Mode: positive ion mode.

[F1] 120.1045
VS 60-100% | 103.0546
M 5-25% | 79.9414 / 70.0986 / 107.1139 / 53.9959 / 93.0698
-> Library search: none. No confident formula. The spectrum may be mixed. It comes off at 5.0 min. Energy setting: 40.

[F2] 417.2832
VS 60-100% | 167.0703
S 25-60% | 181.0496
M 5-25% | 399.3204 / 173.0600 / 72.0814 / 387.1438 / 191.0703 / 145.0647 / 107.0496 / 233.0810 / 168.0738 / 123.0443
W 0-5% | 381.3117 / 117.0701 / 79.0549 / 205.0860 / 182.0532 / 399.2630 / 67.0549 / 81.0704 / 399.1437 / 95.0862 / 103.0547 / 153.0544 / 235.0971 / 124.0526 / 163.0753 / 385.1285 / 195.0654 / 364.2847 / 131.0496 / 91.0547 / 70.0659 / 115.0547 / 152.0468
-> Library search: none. No confident formula. Fragments with one fitting formula: 123.0443 C7H7O2+, 107.0496 C7H7O+, 72.0814 C4H10N+. The spectrum may be mixed. It comes off at 5.7 min. Energy setting: 40.

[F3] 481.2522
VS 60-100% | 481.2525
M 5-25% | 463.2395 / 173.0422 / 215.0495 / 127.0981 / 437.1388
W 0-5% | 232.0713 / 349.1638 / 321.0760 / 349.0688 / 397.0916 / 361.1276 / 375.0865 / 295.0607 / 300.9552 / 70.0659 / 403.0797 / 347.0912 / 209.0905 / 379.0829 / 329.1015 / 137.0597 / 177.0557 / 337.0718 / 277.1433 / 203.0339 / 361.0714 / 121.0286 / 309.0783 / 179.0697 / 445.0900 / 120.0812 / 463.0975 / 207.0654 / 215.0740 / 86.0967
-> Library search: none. No confident formula. Fragments with one fitting formula: 127.0981 C5H11N4+, 120.0812 C8H10N+, 86.0967 C5H12N+, 70.0659 C4H8N+. Often a marker: 70.0659 (proline immonium); isomers are possible. The spectrum may be mixed. It comes off at 5.3 min. Energy setting: 40.

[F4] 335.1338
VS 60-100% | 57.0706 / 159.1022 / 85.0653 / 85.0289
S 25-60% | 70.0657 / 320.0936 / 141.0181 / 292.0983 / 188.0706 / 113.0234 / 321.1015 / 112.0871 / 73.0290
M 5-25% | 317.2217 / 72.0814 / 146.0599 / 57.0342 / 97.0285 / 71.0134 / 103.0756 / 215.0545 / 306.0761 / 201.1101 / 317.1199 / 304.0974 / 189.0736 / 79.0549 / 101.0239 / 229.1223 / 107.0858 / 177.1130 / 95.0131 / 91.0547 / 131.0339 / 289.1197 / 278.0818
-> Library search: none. Formula candidates: C15H19N4O5+ (score 0.11, explains 81%). Neutral losses: C6H8O6 to 159.1022. Fragments with one fitting formula: 159.1022 C8H15O3+, 113.0234 C5H5O3+, 112.0871 C5H10N3+, 107.0858 C8H11+, 103.0756 C5H11O2+, 101.0239 C4H5O3+, 97.0285 C5H5O2+, 95.0131 C5H3O2+, 91.0547 C7H7+, 85.0653 C5H9O+, 85.0289 C4H5O2+, 79.0549 C6H7+, 73.0290 C3H5O2+, 72.0814 C4H10N+, 71.0134 C3H3O2+, 70.0657 C4H8N+, 57.0706 C4H9+, 57.0342 C3H5O+. Often a marker: 70.0657 (proline immonium); isomers are possible. The spectrum may be mixed. It comes off at 5.5 min. Energy setting: 40.

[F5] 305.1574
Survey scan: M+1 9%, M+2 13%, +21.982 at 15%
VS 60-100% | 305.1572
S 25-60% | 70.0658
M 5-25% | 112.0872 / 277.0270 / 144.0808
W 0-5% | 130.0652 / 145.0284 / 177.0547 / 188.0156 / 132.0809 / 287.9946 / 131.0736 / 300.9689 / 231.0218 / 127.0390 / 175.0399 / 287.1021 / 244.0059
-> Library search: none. Formula candidates: C10H21N6O5+ (score 0.30, explains 63%). Fragments with one fitting formula: 132.0809 C9H10N+, 112.0872 C5H10N3+, 70.0658 C4H8N+. Often a marker: 70.0658 (proline immonium); isomers are possible. It comes off at 5.3 min. Energy setting: 40.

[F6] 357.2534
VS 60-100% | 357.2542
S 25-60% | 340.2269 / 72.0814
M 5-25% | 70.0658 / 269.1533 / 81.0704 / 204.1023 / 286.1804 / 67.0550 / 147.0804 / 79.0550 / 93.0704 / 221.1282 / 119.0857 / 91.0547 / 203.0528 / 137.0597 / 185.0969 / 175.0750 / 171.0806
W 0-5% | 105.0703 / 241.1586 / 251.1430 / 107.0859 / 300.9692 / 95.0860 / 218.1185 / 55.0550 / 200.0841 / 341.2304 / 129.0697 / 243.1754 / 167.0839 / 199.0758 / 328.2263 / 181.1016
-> Tentative composition C22H33N2O2+. The spectrum may be mixed. It comes off at 5.8 min. Energy setting: 40.
Assigned peaks: 55.0550 = C4H7+; 67.0550 = C5H7+; 70.0658 = C4H8N+; 72.0814 = C4H10N+; 79.0550 = C6H7+; 81.0704 = C6H9+; 91.0547 = C7H7+; 93.0704 = C7H9+; 95.0860 = C7H11+; 105.0703 = C8H9+; 107.0859 = C8H11+; 119.0857 = C9H11+; 129.0697 = C10H9+; 137.0597 = C8H9O2+; 147.0804 = C10H11O+; 171.0806 = C12H11O+; 175.0750 = C11H11O2+; 181.1016 = C14H13+; 185.0969 = C13H13O+; 199.0758 = C13H11O2+; 200.0841 = C13H12O2+•; 204.1023 = C12H14NO2+; 218.1185 = C13H16NO2+; 221.1282 = C12H17N2O2+; 241.1586 = C17H21O+; 243.1754 = C17H23O+; 286.1804 = C18H24NO2+ (loss of C4H9N); 340.2269 = C22H30NO2+ (loss of NH3); 357.2542 = precursor

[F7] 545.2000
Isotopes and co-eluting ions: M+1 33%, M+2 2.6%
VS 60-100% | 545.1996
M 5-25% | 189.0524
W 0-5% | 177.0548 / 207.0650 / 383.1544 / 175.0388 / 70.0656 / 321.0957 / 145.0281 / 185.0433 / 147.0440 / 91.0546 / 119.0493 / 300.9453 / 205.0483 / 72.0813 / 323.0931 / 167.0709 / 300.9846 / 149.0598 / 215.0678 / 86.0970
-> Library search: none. No confident formula. Fragments with one fitting formula: 91.0546 C7H7+, 70.0656 C4H8N+. It comes off at 5.5 min. Energy setting: 40.

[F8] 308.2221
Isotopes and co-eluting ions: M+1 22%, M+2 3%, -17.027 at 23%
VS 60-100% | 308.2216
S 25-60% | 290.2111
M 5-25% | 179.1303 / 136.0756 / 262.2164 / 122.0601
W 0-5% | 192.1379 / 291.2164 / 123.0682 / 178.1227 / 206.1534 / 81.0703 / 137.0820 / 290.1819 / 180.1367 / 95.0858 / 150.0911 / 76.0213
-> C18H30NO3+; most likely C18H29NO3 as [M+H]+. No structure assigned. It comes off at 5.8 min. Energy setting: 40.

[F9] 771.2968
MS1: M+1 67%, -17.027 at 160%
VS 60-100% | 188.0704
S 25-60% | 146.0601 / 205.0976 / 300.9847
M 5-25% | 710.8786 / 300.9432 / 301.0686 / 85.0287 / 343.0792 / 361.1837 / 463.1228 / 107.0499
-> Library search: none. No confident formula. Fragments with one fitting formula: 107.0499 C7H7O+, 85.0287 C4H5O2+. It comes off at 5.3 min. Energy setting: 40.

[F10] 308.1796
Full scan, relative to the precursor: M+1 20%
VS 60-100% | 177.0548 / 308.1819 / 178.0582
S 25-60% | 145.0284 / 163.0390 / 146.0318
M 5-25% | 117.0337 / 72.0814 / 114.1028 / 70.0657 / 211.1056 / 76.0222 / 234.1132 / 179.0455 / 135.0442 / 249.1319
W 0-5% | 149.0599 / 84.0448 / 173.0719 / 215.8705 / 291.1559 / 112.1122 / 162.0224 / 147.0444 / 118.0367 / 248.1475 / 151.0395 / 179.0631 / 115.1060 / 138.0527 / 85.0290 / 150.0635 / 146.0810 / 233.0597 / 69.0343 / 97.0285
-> [M+H]+ of C15H22N4O3; probably Feruloyl agmatine, COc1cc(C=CC(=O)NCCCCNC(=N)N)ccc1O or a near isomer. The selected precursor is its M+1 isotope peak. It comes off at 5.3 min. Energy setting: 40.

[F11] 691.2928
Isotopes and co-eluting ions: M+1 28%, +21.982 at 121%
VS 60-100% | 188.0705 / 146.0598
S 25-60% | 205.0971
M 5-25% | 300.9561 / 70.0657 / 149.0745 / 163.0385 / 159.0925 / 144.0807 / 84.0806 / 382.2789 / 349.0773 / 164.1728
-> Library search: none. No confident formula. Fragments with one fitting formula: 159.0925 C10H11N2+, 144.0807 C10H10N+, 84.0806 C5H10N+, 70.0657 C4H8N+. Often a marker: 70.0657 (proline immonium); isomers are possible. It comes off at 5.3 min. Energy setting: 40.

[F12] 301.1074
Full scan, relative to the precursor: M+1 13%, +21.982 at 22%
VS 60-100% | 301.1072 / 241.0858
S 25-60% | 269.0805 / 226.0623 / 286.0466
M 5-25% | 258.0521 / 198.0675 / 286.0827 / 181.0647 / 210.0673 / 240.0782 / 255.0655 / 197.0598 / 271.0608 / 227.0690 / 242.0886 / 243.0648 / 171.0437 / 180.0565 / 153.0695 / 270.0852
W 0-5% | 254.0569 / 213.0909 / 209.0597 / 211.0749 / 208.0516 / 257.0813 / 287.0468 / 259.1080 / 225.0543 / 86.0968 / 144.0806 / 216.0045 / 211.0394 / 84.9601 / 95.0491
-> Tentatively 3,4,6-trimethoxyphenanthrene-2,7-diol, COc1cc2c(ccc3cc(O)c(OC)c(OC)c32)cc1O or a related isomer (C17H16O5, [M+H]+). It comes off at 5.6 min. Energy setting: 40.
Assigned peaks: 153.0695 = C12H9+; 171.0437 = C11H7O2+; 181.0647 = C13H9O+; 197.0598 = C13H9O2+; 198.0675 = C13H10O2+•; 209.0597 = C14H9O2+ (loss of C3H8O3); 213.0909 = C14H13O2+ (loss of C3H4O3); 226.0623 = C14H10O3+•; 241.0858 = C15H13O3+ (loss of C2H4O2); 255.0655 = C15H11O4+ (loss of C2H6O); 258.0521 = C14H10O5+•; 271.0608 = C15H11O5+ (loss of C2H6); 301.1072 = precursor

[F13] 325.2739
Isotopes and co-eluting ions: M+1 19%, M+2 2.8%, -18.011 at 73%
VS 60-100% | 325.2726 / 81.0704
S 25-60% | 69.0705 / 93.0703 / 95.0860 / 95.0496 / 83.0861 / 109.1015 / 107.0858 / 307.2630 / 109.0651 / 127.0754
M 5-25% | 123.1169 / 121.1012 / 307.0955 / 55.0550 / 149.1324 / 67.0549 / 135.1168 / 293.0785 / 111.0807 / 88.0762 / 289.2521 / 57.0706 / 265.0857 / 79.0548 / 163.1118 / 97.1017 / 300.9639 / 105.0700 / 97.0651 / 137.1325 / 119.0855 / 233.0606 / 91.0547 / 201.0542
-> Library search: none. No confident formula. Fragments with one fitting formula: 149.1324 C11H17+, 137.1325 C10H17+, 135.1168 C10H15+, 127.0754 C7H11O2+, 123.1169 C9H15+, 121.1012 C9H13+, 119.0855 C9H11+, 111.0807 C7H11O+, 109.1015 C8H13+, 109.0651 C7H9O+, 107.0858 C8H11+, 105.0700 C8H9+, 97.1017 C7H13+, 97.0651 C6H9O+, 95.0860 C7H11+, 95.0496 C6H7O+, 93.0703 C7H9+, 91.0547 C7H7+, 88.0762 C4H10NO+, 83.0861 C6H11+, 81.0704 C6H9+, 79.0548 C6H7+, 69.0705 C5H9+, 67.0549 C5H7+, 57.0706 C4H9+, 55.0550 C4H7+. Often a marker: 91.0547 (benzyl or tropylium); isomers are possible. It comes off at 5.9 min. Energy setting: 40.

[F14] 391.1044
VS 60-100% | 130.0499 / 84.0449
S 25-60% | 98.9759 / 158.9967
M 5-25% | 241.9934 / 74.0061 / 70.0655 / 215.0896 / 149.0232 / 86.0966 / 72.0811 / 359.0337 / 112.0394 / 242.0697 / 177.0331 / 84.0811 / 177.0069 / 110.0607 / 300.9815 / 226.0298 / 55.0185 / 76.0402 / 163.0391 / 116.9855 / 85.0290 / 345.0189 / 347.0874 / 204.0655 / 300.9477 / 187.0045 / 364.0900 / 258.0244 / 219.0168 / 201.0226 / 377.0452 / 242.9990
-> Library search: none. No confident formula. Fragments with one fitting formula: 130.0499 C5H8NO3+, 112.0394 C5H6NO2+, 110.0607 C6H8NO+, 86.0966 C5H12N+, 85.0290 C4H5O2+, 84.0811 C5H10N+, 84.0449 C4H6NO+, 76.0402 C2H6NO2+, 72.0811 C4H10N+, 70.0655 C4H8N+, 55.0185 C3H3O+. Often a marker: 86.0966 (leucine or isoleucine immonium), 84.0449 (glutamate or glutamine fragment), 70.0655 (proline immonium); isomers are possible. The spectrum may be mixed. It comes off at 5.0 min. Energy setting: 40.

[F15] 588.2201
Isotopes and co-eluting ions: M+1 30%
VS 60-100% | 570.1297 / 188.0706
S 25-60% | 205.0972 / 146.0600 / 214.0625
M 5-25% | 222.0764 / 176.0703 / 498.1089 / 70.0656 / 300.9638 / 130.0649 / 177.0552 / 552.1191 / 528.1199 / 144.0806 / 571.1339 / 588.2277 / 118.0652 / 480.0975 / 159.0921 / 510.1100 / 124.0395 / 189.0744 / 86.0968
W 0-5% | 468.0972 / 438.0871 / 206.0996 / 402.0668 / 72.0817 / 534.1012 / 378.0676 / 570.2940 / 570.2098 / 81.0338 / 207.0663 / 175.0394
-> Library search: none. No confident formula. Fragments with one fitting formula: 159.0921 C10H11N2+, 144.0806 C10H10N+, 130.0649 C9H8N+, 124.0395 C6H6NO2+, 118.0652 C8H8N+, 86.0968 C5H12N+, 70.0656 C4H8N+. It comes off at 5.3 min. Energy setting: 40.

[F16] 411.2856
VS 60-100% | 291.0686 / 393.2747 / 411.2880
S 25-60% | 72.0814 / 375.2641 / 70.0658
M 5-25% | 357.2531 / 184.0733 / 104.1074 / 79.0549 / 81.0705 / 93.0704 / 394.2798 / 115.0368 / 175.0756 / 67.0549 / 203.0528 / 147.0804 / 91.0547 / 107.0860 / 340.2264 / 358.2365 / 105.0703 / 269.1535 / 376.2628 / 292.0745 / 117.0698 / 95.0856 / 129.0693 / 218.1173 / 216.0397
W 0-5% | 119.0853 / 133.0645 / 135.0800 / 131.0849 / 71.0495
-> C22H39N2O5+; most likely C22H38N2O5 as [M+H]+. No structure assigned. The spectrum may be mixed. It comes off at 5.6 min. Energy setting: 40.
Assigned peaks: 67.0549 = C5H7+; 70.0658 = C4H8N+; 71.0495 = C4H7O+; 72.0814 = C4H10N+; 79.0549 = C6H7+; 81.0705 = C6H9+; 91.0547 = C7H7+; 93.0704 = C7H9+; 95.0856 = C7H11+; 104.1074 = C5H14NO+; 105.0703 = C8H9+; 107.0860 = C8H11+; 117.0698 = C9H9+; 119.0853 = C9H11+; 129.0693 = C10H9+; 133.0645 = C9H9O+; 135.0800 = C9H11O+; 147.0804 = C10H11O+; 175.0756 = C11H11O2+; 184.0733 = C9H12O4+•; 218.1173 = C13H16NO2+; 375.2641 = C22H35N2O3+ (loss of 2 H2O); 393.2747 = C22H37N2O4+ (loss of H2O); 411.2880 = precursor

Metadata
Species: Triticum aestivum
Mass spectrometer: Thermo Q Exactive HF-X Orbitrap
Extract: 80% methanol
Material: grain
Method: positive polarity, C18
Strain: Zhoumai 22
Sample metadata: chromatography: Reversed phase; Thermo Hypersil GOLD C18 (100 x 2.1mm, 1.9um); cultivar: ZM22
Title: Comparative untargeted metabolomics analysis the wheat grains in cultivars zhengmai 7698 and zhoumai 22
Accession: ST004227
